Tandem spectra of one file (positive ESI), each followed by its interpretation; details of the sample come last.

{"spectrum": "F1", "z": "1+", "precursor": 504.2261, "peak_mz": [197.063, 286.111, 269.084, 253.126, 122.026, 165.091, 221.152, 120.011, 487.014, 230.048], "intensity": [1000, 285, 277, 126, 88, 65, 52, 44, 43, 42], "label": ["C10H13O2S+", "", "", "", "C3H8NO2S+", "C10H13O2+", "C14H21O2+", "C3H6NO2S+", "", "C9H12NO4S+"]}
-> Best ion formula, uncertain: C23H38NO9S+. Estimated probability 0.50. Retention 672 s.

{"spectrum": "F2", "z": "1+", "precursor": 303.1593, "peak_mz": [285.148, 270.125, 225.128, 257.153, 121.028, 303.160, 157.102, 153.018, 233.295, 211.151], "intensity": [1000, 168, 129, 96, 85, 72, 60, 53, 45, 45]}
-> Ion formula C18H23O4+; adduct and structure open. Retention 679 s.

{"spectrum": "F3", "z": "1+", "precursor": 421.1836, "peak_mz": [203.052, 175.147, 80.965, 158.204], "intensity": [1000, 618, 48, 44], "label": ["C6H12NaO6+", "C13H19+", "", ""]}
-> Best ion formula, uncertain: C20H30NaO8+. Estimated probability 0.68. Retention 680 s.

{"spectrum": "F4", "z": "1+", "precursor": 567.1292, "peak_mz": [539.133, 447.107, 418.104, 567.127, 419.112, 121.028, 415.080, 326.078, 446.097, 431.076], "intensity": [1000, 864, 531, 411, 407, 361, 358, 230, 201, 131], "label": ["C31H23O9+ (loss of CO)", "", "", "C32H23O10+ precursor", "C24H19O7+", "C7H5O2+", "C24H15O7+", "C18H14O6+•", "C25H18O8+•", ""]}
-> Likely formula C32H22O10 ([M+H]+, ion C32H23O10+). Estimated probability 0.76. Retention 685 s.

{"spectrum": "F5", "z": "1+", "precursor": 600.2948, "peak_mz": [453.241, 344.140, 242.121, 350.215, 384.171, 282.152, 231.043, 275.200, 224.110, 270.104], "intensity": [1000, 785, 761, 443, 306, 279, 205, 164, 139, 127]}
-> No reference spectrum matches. No confident formula. Retention 686 s.

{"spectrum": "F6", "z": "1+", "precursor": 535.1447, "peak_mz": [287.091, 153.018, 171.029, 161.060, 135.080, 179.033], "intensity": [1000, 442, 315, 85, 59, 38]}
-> Ion formula C25H27O13+; adduct and structure open. Retention 686 s.

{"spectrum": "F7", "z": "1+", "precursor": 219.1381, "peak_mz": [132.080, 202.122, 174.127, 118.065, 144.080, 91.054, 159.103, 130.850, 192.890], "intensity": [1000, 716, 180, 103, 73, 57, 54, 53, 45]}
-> Ion formula C14H19O2+; adduct and structure open. This scan alone may not settle the call. Much of the strong signal is not assigned to this ion. Retention 687 s.

{"spectrum": "F8", "z": "1+", "precursor": 527.1338, "peak_mz": [121.028, 255.065, 281.081, 381.152, 407.115, 401.102, 390.240, 101.944], "intensity": [1000, 521, 463, 92, 79, 72, 60, 48], "label": ["C7H5O2+", "C15H11O4+", "", "", "", "", "", ""]}
-> Best ion formula, uncertain: C30H23O9+. Estimated probability 0.74. Retention 688 s.

{"spectrum": "F9", "z": "1+", "precursor": 509.1234, "peak_mz": [255.065, 384.099, 383.091, 509.122], "intensity": [1000, 806, 685, 539], "label": ["C15H11O4+", "C24H16O5+•", "C24H15O5+", "C30H21O8+ precursor"]}
-> Best ion formula, uncertain: C30H21O8+. Another ion of the same compound would help confirm this. Estimated probability 0.71. Retention 691 s.

{"spectrum": "F10", "z": "1+", "precursor": 341.1022, "peak_mz": [341.101, 294.051, 267.065, 281.080, 227.262, 257.308, 217.081], "intensity": [1000, 270, 57, 46, 34, 31, 29], "label": ["C19H17O6+ precursor", "C17H10O5+•", "", "C17H13O4+ (loss of C2H4O2)", "", "", ""]}
-> Best ion formula, uncertain: C19H17O6+. Estimated probability 0.75. Retention 694 s.
Structure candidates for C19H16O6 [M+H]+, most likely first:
- COc1cc2oc3c(c(=O)c2c(O)c1C)-c1ccccc1OC3OC 0.17
- COC(=O)c1ccc2c(c1)C(=O)C(=Cc1cc(OC)ccc1OC)O2 0.15
- COC(=O)c1ccc2c(c1)C(=O)C(=Cc1ccc(OC)c(OC)c1)O2 0.09
- not listed 0.59

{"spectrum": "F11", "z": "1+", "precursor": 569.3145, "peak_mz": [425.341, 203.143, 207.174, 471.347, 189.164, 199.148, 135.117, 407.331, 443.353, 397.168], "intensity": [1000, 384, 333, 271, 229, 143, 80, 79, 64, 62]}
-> Likely formula C30H48O8S ([M+H]+, ion C30H49O8S+). Retention 695 s.

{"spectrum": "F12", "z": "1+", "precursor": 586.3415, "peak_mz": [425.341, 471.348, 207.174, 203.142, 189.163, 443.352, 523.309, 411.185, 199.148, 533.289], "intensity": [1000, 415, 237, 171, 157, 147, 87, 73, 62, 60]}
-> Likely formula C30H48O8S ([M+NH4]+, ion C30H52NO8S+). Retention 695 s.

{"spectrum": "F13", "z": "1+", "precursor": 413.1993, "peak_mz": [333.242, 97.064, 297.221, 201.163, 109.064, 271.205, 315.231, 279.210, 253.194, 173.132], "intensity": [1000, 659, 564, 387, 384, 373, 255, 239, 231, 147], "label": ["", "C6H9O+", "", "C15H21+", "C7H9O+", "C19H27O+", "C21H31O2+ (loss of H2O4S)", "", "C19H25+", "C13H17+"]}
-> Likely formula C21H32O6S ([M+H]+, ion C21H33O6S+). Estimated probability 0.99. Retention 696 s.

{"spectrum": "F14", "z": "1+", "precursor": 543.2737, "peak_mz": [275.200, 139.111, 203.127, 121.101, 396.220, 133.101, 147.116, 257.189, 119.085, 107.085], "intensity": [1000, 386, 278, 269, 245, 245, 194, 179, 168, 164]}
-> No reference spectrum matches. No confident formula. Small ions: 147.116 C11H15+, 139.111 C9H15O+, 133.101 C10H13+, 121.101 C9H13+, 119.085 C9H11+, 107.085 C8H11+. Retention 696 s.

{"spectrum": "F15", "z": "1+", "precursor": 269.0811, "peak_mz": [269.081, 254.057, 226.062, 231.123, 233.157, 241.233, 201.037], "intensity": [1000, 231, 180, 27, 26, 22, 22], "label": ["C16H13O4+ precursor", "C15H10O4+•", "C14H10O3+•", "", "", "", ""]}
-> Likely formula C16H12O4 ([M+H]+, ion C16H13O4+). Estimated probability 0.87. Retention 696 s.

{"spectrum": "F16", "z": "1+", "precursor": 515.1549, "peak_mz": [177.054, 145.028, 173.499, 173.519, 262.678, 155.767, 303.193, 192.513], "intensity": [1000, 140, 130, 95, 38, 37, 33, 31], "label": ["C10H9O3+", "C9H5O2+", "", "", "", "", "", ""]}
-> Ion formula C26H27O11+; adduct and structure open. Estimated probability 0.98. Retention 697 s.

{"spectrum": "F17", "z": "1+", "precursor": 635.2339, "peak_mz": [289.107, 307.117, 313.070, 455.171, 183.029, 271.097, 193.050, 331.183, 147.946, 136.095], "intensity": [1000, 246, 168, 150, 118, 97, 71, 64, 61, 53], "label": ["C16H17O5+", "C16H19O6+", "C17H13O6+", "", "C8H7O5+", "", "", "", "", ""]}
-> Likely formula C31H38O14 ([M+H]+, ion C31H39O14+). Estimated probability 0.83. Retention 699 s.

{"spectrum": "F18", "z": "1+", "precursor": 579.2922, "peak_mz": [155.010, 337.273, 261.221, 98.983, 263.237, 109.101, 95.085, 81.069, 121.101, 245.226], "intensity": [1000, 380, 242, 225, 214, 151, 136, 111, 109, 94], "label": ["C3H8O5P+", "C21H37O3+", "C18H29O+", "H4O4P+", "C18H31O+", "C8H13+", "C7H11+", "C6H9+", "C9H13+", "C18H29+"]}
-> Best ion formula, uncertain: C27H48O11P+. Likely class: Glycerophospholipids. Estimated probability 0.81. Retention 699 s.

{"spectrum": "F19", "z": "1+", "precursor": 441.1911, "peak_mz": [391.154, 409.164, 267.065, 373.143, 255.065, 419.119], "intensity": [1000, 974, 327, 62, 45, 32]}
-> Likely formula C25H28O7 ([M+H]+, ion C25H29O7+). Retention 701 s.

{"spectrum": "F20", "z": "1+", "precursor": 507.1839, "peak_mz": [289.053, 175.148, 245.063], "intensity": [1000, 206, 108], "label": ["C9H14NaO9+", "C13H19+", "C8H14NaO7+"]}
-> Best ion formula, uncertain: C23H32NaO11+. Estimated probability 0.75. Retention 701 s.

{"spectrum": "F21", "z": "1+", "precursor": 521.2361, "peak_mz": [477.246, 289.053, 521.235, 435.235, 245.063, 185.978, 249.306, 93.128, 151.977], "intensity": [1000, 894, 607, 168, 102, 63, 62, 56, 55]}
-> Likely formula C25H38O10 ([M+Na]+, ion C25H38NaO10+). Retention 701 s.

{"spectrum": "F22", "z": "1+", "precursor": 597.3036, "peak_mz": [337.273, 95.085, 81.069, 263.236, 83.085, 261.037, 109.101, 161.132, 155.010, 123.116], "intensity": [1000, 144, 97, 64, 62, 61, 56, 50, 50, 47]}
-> Ion formula C27H50O12P+; adduct and structure open. Retention 702 s.

{"spectrum": "F23", "z": "1+", "precursor": 321.2539, "peak_mz": [248.164, 123.116, 321.254], "intensity": [1000, 170, 33], "label": ["C15H22NO2+ (loss of C4H11N)", "C9H15+", "C19H33N2O2+ precursor"]}
-> Likely formula C19H32N2O2 ([M+H]+, ion C19H33N2O2+). Estimated probability 0.82. Retention 703 s.

{"spectrum": "F24", "z": "1+", "precursor": 602.3105, "peak_mz": [455.257, 344.140, 242.121, 352.230, 277.216, 231.043, 345.147, 224.110, 326.215, 335.204], "intensity": [1000, 992, 809, 395, 204, 122, 109, 107, 101, 91], "label": ["C26H37N3O2S+•", "", "C12H20NO2S+", "", "C18H29O2+", "", "C15H25N2O5S+", "C12H18NOS+", "", ""]}
-> Best ion formula, uncertain: C28H48N3O9S+. This spectrum alone may not be enough to confirm it. Estimated probability 0.63. Retention 707 s.

{"spectrum": "F25", "z": "1+", "precursor": 288.2324, "peak_mz": [190.159, 288.233, 218.190], "intensity": [1000, 281, 118], "label": ["C13H20N+ (loss of C6H10O)", "C19H30NO+ precursor", ""]}
-> Likely formula C19H29NO ([M+H]+, ion C19H30NO+). Estimated probability 0.77. Retention 709 s.

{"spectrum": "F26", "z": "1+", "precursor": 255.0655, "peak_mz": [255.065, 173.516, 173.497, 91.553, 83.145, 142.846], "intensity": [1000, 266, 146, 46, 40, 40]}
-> Best ion formula, uncertain: C15H11O4+. Possibly formed in the source. Retention 712 s.

{"spectrum": "F27", "z": "1+", "precursor": 555.1285, "peak_mz": [255.065, 419.076, 281.081, 283.060, 121.028, 383.091, 537.121, 384.101, 391.080, 401.063], "intensity": [1000, 479, 233, 230, 66, 61, 61, 56, 51, 48], "label": ["C15H11O4+", "", "C17H13O4+", "C16H11O5+", "C7H5O2+", "C24H15O5+", "", "", "C22H15O7+", ""]}
-> Likely formula C31H22O10 ([M+H]+, ion C31H23O10+). Estimated probability 0.73. Retention 715 s.

{"spectrum": "F28", "z": "1+", "precursor": 545.2891, "peak_mz": [277.216, 295.227, 249.221, 259.205, 231.211, 137.096, 241.195, 181.122, 398.236, 287.119], "intensity": [1000, 555, 292, 150, 129, 129, 129, 119, 114, 112], "label": ["C18H29O2+", "", "C17H29O+", "C18H27O+", "C17H27+", "C9H13O+", "C18H25+", "C11H17O2+", "C24H34N2OS+•", ""]}
-> Best ion formula, uncertain: C26H45N2O8S+. Estimated probability 0.56. Retention 715 s.

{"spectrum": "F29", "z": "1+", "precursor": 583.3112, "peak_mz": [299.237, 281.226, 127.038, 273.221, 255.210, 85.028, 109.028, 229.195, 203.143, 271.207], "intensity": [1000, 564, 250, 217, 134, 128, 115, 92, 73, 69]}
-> Likely formula C30H46O11 ([M+H]+, ion C30H47O11+). Retention 720 s.

{"spectrum": "F30", "z": "1+", "precursor": 605.2933, "peak_mz": [605.293, 519.292, 561.301, 271.040, 231.893, 88.928, 315.207, 298.876, 235.103, 222.146], "intensity": [1000, 805, 279, 94, 54, 54, 51, 51, 49, 48], "label": ["C30H46NaO11+ precursor", "C29H43O8+ (loss of CH3NaO3)", "C29H46NaO9+ (loss of CO2)", "", "", "", "", "", "", ""]}
-> Likely formula C30H46O11 ([M+Na]+, ion C30H46NaO11+). Estimated probability 0.82. Retention 721 s.

{"spectrum": "F31", "z": "1+", "precursor": 299.0915, "peak_mz": [121.028, 179.070, 173.516, 173.498, 281.043, 89.463, 100.645], "intensity": [1000, 612, 329, 116, 61, 60, 53], "label": ["C7H5O2+", "C10H11O3+", "", "", "", "", ""]}
-> Ion formula C17H15O5+; adduct and structure open. Estimated probability 0.99. Retention 726 s.

{"spectrum": "F32", "z": "1+", "precursor": 455.1846, "peak_mz": [250.125, 208.169, 248.110, 218.154, 176.143, 280.136, 379.168, 162.022, 405.172, 423.176], "intensity": [1000, 147, 137, 134, 114, 109, 99, 93, 92, 70], "label": ["C14H20NOS+", "C13H22NO+", "C14H18NOS+", "C14H20NO+", "C12H18N+", "C15H22NO2S+", "C19H27N2O4S+ (loss of C2H4O3)", "C5H8NO3S+", "", ""]}
-> Best ion formula, uncertain: C21H31N2O7S+. Estimated probability 0.66. Retention 726 s.
Structure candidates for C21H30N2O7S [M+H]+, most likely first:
- CCc1cccc(C)c1N(C(=O)CSCC(NC(=O)CC(=O)O)C(=O)O)C(C)COC 0.48
- not listed 0.52

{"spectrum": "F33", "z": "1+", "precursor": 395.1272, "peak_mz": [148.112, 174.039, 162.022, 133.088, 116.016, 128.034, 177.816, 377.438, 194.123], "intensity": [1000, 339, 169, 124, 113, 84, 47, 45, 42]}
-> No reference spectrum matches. Formula candidates: C18H23N2O6S+ 0.76. If right, neutral C18H22N2O6S, [M+H]+. Under C18H23N2O6S+: fragment formulas: 174.039 C6H8NO5+, 162.022 C5H8NO3S+, 148.112 C10H14N+, 128.034 C5H6NO3+, 116.016 C4H6NOS+. Retention 726 s.

{"spectrum": "F34", "z": "1+", "precursor": 323.1856, "peak_mz": [135.080, 109.064, 175.075, 277.179, 121.065, 259.169, 157.101, 203.142, 107.049, 147.079], "intensity": [1000, 240, 191, 183, 148, 119, 105, 94, 92, 86], "label": ["C9H11O+", "C7H9O+", "C11H11O2+", "C17H25O3+ (loss of CH2O2)", "C8H9O+", "", "C12H13+", "C14H19O+", "C7H7O+", "C10H11O+"]}
-> Likely formula C18H26O5 ([M+H]+, ion C18H27O5+). Estimated probability 0.82. Retention 730 s.

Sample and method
Sample origin: Sorghum bicolor
Instrument: Orbitrap Fusion
Study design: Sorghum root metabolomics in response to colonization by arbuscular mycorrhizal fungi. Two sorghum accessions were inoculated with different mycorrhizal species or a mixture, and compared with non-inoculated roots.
Material: root
Strain: accession PI56
Method: HSS T3 reversed-phase LC, positive ESI, Orbitrap Fusion
Study: Sorghum Root Metabolomics
Keywords: Sorghum, root, plant
